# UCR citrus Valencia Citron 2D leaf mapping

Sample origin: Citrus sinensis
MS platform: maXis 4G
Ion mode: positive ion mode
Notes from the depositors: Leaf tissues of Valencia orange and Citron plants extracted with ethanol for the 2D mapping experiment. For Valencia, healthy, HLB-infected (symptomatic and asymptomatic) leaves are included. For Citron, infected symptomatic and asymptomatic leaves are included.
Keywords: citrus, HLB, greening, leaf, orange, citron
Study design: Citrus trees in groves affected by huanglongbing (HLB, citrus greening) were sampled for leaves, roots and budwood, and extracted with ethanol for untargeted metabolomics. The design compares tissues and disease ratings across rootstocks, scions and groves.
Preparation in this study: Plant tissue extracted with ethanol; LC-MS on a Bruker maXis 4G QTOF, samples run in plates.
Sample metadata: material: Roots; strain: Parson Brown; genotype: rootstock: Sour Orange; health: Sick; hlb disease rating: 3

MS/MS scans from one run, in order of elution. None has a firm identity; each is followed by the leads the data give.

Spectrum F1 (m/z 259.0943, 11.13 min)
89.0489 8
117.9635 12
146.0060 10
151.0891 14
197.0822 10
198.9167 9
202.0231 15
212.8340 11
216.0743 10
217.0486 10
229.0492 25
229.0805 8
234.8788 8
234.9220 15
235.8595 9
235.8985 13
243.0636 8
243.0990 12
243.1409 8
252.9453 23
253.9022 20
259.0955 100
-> The ion is C15H15O4+. A better scan would help confirm this. Much of the strong signal is not assigned to this ion.

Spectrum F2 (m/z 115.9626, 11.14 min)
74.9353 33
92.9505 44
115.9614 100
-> Reads as inorganic or metal-containing ion. A better scan would help confirm this. Confidence 0.74.

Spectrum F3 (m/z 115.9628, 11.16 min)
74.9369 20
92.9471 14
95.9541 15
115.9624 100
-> Reads as inorganic or metal-containing ion. A better scan would help confirm this. Confidence 0.78.

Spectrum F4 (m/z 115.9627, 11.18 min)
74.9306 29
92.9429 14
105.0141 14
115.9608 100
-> Reads as inorganic or metal-containing ion. A better scan would help confirm this. Confidence 0.78.

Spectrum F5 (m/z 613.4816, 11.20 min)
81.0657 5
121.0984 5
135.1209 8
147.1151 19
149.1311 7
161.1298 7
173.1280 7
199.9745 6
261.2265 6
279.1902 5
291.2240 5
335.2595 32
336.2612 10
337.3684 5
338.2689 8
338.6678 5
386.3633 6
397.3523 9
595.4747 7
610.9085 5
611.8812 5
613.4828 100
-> The ion is C39H65O5+. A better scan would help confirm this.

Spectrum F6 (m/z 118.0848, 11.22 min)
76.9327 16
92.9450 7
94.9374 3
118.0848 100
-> Best ion formula, uncertain: C5H12NO2+.

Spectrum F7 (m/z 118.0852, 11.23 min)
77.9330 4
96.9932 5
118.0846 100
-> Best ion formula, uncertain: C5H12NO2+. A better scan would help confirm this.

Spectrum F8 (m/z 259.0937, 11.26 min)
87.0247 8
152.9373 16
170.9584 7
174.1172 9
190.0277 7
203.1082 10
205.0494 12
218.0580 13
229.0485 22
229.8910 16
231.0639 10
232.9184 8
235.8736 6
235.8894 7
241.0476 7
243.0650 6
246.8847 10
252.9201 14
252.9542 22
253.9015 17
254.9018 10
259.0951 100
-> The ion is C15H15O4+. A better scan would help confirm this.
